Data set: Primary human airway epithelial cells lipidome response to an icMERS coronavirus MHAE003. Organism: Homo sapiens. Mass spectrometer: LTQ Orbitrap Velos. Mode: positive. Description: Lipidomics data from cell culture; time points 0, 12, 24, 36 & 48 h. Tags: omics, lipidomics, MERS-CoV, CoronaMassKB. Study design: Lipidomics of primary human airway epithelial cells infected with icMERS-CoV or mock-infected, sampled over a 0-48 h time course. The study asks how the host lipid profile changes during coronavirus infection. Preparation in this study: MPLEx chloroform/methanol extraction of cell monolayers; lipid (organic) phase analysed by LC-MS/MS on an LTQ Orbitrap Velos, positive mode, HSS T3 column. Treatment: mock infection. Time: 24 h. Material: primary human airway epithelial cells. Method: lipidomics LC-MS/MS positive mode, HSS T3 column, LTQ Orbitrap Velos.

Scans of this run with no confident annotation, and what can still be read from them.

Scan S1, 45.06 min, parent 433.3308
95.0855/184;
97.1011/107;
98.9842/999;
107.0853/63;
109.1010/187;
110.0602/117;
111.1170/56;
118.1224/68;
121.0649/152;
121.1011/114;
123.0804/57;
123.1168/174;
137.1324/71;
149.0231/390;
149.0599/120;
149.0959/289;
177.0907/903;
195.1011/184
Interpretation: Best ion formula, uncertain: C27H45O4+. A better scan would help confirm this.
Assigned peaks: 95.0855 C7H11+; 97.1011 C7H13+; 107.0853 C8H11+; 109.1010 C8H13+; 111.1170 C8H15+; 121.0649 C8H9O+; 121.1011 C9H13+; 123.0804 C8H11O+; 123.1168 C9H15+; 137.1324 C10H17+; 149.0231 C8H5O3+; 149.0599 C9H9O2+; 149.0959 C10H13O+; 177.0907 C11H13O2+; 195.1011 C11H15O3+

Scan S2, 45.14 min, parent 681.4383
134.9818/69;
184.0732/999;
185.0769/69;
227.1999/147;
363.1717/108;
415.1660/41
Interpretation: Ranked ion formulas (unconfirmed): C31H68N2NaO8P2+ 0.09. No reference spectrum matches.

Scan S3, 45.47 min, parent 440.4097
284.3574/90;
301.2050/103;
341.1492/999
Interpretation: Ion formula C27H54NO3+; adduct and structure open. A better scan would help confirm this.

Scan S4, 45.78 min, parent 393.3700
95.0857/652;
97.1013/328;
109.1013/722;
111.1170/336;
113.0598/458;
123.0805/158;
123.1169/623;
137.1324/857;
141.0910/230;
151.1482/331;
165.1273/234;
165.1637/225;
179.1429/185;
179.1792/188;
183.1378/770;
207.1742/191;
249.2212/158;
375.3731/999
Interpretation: Best ion formula, uncertain: C26H49O2+. A better scan would help confirm this.
Assigned peaks: 95.0857 C7H11+; 97.1013 C7H13+; 109.1013 C8H13+; 111.1170 C8H15+; 113.0598 C6H9O2+; 123.0805 C8H11O+; 123.1169 C9H15+; 137.1324 C10H17+; 141.0910 C8H13O2+; 151.1482 C11H19+; 165.1273 C11H17O+; 165.1637 C12H21+; 179.1429 C12H19O+; 179.1792 C13H23+; 183.1378 C11H19O2+; 207.1742 C14H23O+; 249.2212 C17H29O+

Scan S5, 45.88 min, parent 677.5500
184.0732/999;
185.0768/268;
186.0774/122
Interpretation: Best ion formula, uncertain: C37H76N2O6P+. The selected precursor is its M+2 isotope peak.

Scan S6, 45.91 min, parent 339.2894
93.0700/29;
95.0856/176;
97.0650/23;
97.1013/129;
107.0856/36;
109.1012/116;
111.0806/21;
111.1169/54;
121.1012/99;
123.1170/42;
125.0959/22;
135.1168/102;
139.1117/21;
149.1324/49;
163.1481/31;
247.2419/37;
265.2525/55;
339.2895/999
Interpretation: C21H39O3+; most likely C21H40O4 as [M+H-H2O]+. No structure assigned.
Assigned peaks: 93.0700 C7H9+; 95.0856 C7H11+; 97.0650 C6H9O+; 97.1013 C7H13+; 107.0856 C8H11+; 109.1012 C8H13+; 111.0806 C7H11O+; 111.1169 C8H15+; 121.1012 C9H13+; 123.1170 C9H15+; 125.0959 C8H13O+; 135.1168 C10H15+; 139.1117 C9H15O+; 149.1324 C11H17+; 163.1481 C12H19+; 247.2419 C18H31+ loss of C3H8O3; 265.2525 C18H33O+ loss of C3H6O2; 339.2895 precursor

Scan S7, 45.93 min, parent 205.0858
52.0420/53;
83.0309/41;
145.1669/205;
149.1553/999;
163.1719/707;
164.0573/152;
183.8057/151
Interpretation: Best ion formula, uncertain: C12H13O3+. A better scan would help confirm this. Some main peaks are unassigned, so the spectrum may be mixed.

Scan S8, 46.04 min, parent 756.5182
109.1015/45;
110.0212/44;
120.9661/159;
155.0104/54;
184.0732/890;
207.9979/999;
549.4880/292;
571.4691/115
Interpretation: Ranked ion formulas (unconfirmed): C41H75NO9P+ 0.25. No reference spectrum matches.

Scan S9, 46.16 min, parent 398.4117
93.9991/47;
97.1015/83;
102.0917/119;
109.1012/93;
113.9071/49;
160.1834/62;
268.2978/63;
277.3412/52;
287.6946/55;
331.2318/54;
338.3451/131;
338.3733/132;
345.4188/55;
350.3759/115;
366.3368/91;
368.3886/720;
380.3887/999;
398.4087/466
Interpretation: By mass alone: 109.1012 C8H13+, 97.1015 C7H13+. No confident formula. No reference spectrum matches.

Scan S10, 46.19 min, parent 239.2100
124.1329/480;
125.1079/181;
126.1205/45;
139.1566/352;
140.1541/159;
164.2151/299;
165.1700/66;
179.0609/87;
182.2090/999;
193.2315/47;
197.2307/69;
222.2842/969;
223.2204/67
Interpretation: Ion formula C14H27N2O+; adduct and structure open. A better scan would help confirm this. Some main peaks are unassigned, so the spectrum may be mixed.

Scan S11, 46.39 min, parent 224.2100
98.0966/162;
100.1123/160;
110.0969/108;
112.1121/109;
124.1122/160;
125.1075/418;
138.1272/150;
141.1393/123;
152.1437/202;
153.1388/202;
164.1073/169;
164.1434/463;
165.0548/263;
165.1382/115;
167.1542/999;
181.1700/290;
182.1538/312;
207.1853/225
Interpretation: Best ion formula, uncertain: C13H26N3+. This spectrum alone may not be enough to confirm it.
Assigned peaks: 98.0966 C6H12N+; 100.1123 C6H14N+; 110.0969 C7H12N+; 112.1121 C7H14N+; 124.1122 C8H14N+; 125.1075 C7H13N2+ loss of C6H13N; 138.1272 C9H16N+ loss of C4H10N2; 141.1393 C8H17N2+ loss of C5H9N; 152.1437 C10H18N+ loss of C3H8N2; 153.1388 C9H17N2+ loss of C4H9N; 164.1434 C11H18N+ loss of C2H8N2; 165.1382 C10H17N2+ loss of C3H9N; 167.1542 C10H19N2+ loss of C3H7N; 181.1700 C11H21N2+ loss of C2H5N; 207.1853 C13H23N2+ loss of NH3

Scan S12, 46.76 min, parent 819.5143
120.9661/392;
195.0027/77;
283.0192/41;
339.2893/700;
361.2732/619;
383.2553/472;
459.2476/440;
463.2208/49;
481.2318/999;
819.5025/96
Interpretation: C44H77NaO10P+; most likely C44H77O10P as [M+Na]+. No structure assigned.
Assigned peaks: 195.0027 C3H9NaO6P+; 463.2208 C23H37NaO6P+

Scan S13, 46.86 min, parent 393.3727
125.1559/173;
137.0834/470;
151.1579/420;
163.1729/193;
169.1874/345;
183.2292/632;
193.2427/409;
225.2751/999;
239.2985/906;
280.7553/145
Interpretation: Best ion formula, uncertain: C26H49O2+. A better scan would help confirm this. Some main peaks are unassigned, so the spectrum may be mixed.

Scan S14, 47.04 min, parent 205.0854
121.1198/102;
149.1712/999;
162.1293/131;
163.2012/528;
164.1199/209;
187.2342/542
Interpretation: Best ion formula, uncertain: C12H13O3+. A better scan would help confirm this. Some main peaks are unassigned, so the spectrum may be mixed.

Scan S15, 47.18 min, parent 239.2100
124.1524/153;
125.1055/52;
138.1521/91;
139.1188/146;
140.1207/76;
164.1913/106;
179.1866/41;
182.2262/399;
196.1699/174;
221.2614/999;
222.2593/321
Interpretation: Ion formula C14H27N2O+; adduct and structure open. A better scan would help confirm this. Some main peaks are unassigned, so the spectrum may be mixed.

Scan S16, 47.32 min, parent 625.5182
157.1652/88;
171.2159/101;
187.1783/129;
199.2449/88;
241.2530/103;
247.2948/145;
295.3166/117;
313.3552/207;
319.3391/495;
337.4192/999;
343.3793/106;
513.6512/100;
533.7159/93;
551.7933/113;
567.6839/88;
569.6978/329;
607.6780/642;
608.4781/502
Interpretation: Best ion formula, uncertain: C41H69O4+.

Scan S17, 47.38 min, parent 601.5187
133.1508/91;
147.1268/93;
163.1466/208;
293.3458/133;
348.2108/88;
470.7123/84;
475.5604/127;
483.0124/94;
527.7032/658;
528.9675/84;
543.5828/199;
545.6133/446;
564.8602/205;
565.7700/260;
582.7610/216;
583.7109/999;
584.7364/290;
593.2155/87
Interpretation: Best ion formula, uncertain: C39H69O4+. A better scan would help confirm this.

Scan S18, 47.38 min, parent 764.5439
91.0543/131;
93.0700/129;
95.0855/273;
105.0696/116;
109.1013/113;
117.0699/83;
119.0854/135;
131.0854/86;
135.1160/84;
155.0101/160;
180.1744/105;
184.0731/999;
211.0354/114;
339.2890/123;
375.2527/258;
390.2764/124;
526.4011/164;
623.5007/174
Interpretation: Best ion formula, uncertain: C40H79NO10P+. A better scan would help confirm this.
Assigned peaks: 91.0543 C7H7+; 93.0700 C7H9+; 95.0855 C7H11+; 105.0696 C8H9+; 109.1013 C8H13+; 117.0699 C9H9+; 119.0854 C9H11+; 131.0854 C10H11+; 135.1160 C10H15+; 155.0101 C3H8O5P+; 180.1744 C12H22N+; 184.0731 C5H15NO4P+; 211.0354 C6H12O6P+; 339.2890 C21H39O3+; 375.2527 C23H35O4+; 526.4011 C30H57NO4P+; 623.5007 C34H72O7P+

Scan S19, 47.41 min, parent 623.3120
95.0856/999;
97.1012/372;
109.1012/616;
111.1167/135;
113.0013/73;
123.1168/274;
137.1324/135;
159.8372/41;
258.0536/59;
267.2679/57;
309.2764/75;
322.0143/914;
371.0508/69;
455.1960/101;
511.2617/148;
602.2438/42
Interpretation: By mass alone: 137.1324 C10H17+, 123.1168 C9H15+, 111.1167 C8H15+, 109.1012 C8H13+, 97.1012 C7H13+, 95.0856 C7H11+. No confident formula. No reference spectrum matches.

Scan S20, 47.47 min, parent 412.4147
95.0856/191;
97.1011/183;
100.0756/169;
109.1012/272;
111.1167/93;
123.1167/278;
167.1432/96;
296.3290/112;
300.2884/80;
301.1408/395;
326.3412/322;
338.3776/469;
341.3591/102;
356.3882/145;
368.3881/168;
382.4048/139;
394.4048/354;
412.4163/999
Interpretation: C26H54NO2+; most likely C26H53NO2 as [M+H]+. No structure assigned.
Structure candidates for C26H53NO2 [M+H]+, most likely first: NAE 24:0, CCCCCCCCCCCCCCCCCCCCCCCC(=O)NCCO (0.07); something else (0.93)
Assigned peaks: 95.0856 C7H11+; 97.1011 C7H13+; 100.0756 C5H10NO+; 109.1012 C8H13+; 111.1167 C8H15+; 123.1167 C9H15+; 167.1432 C11H19O+; 296.3290 C20H42N+; 300.2884 C18H38NO2+; 326.3412 C21H44NO+ loss of C5H10O; 338.3776 C23H48N+ loss of C3H6O2; 356.3882 C23H50NO+ loss of C3H4O; 368.3881 C24H50NO+ loss of C2H4O; 382.4048 C25H52NO+ loss of CH2O; 394.4048 C26H52NO+ loss of H2O; 412.4163 precursor

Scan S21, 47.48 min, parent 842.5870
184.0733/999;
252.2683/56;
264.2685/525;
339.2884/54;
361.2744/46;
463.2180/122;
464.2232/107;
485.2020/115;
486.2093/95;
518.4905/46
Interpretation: Best ion formula, uncertain: C46H85NO10P+. A better scan would help confirm this.
Assigned peaks: 184.0733 C5H15NO4P+; 252.2683 C17H34N+; 264.2685 C18H34N+; 339.2884 C21H39O3+; 361.2744 C23H37O3+; 518.4905 C34H64NO2+

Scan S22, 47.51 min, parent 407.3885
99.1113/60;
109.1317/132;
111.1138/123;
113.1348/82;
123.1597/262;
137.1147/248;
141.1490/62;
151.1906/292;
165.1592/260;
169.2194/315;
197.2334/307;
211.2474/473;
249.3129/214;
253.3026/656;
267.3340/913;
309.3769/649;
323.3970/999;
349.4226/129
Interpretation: Ion formula C27H51O2+; adduct and structure open. A better scan would help confirm this. Some main peaks are unassigned, so the spectrum may be mixed.

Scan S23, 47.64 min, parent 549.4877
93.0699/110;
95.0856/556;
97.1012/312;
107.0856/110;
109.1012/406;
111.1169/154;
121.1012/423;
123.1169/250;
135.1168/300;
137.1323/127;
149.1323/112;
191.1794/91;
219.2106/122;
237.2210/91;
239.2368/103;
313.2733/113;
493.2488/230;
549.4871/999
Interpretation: C35H65O4+; most likely C35H66O5 as [M+H-H2O]+. No structure assigned. Class: Glycerolipids.
Assigned peaks: 93.0699 C7H9+; 95.0856 C7H11+; 97.1012 C7H13+; 107.0856 C8H11+; 109.1012 C8H13+; 111.1169 C8H15+; 121.1012 C9H13+; 123.1169 C9H15+; 135.1168 C10H15+; 137.1323 C10H17+; 149.1323 C11H17+; 191.1794 C14H23+; 219.2106 C16H27+; 237.2210 C16H29O+; 239.2368 C16H31O+; 313.2733 C19H37O3+; 549.4871 precursor

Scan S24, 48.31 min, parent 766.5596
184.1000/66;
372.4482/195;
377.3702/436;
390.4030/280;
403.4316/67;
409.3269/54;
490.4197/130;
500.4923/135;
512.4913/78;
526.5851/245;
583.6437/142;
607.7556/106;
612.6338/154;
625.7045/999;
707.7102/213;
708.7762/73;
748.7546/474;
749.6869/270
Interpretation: Best ion formula, uncertain: C40H81NO10P+. Some main peaks are unassigned, so the spectrum may be mixed.

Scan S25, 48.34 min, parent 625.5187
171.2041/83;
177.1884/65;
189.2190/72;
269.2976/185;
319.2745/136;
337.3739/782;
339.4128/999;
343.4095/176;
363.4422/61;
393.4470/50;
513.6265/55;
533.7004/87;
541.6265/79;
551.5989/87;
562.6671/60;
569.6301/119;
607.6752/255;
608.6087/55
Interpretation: Ion formula C41H69O4+; adduct and structure open. A better scan would help confirm this. Some main peaks are unassigned, so the spectrum may be mixed.
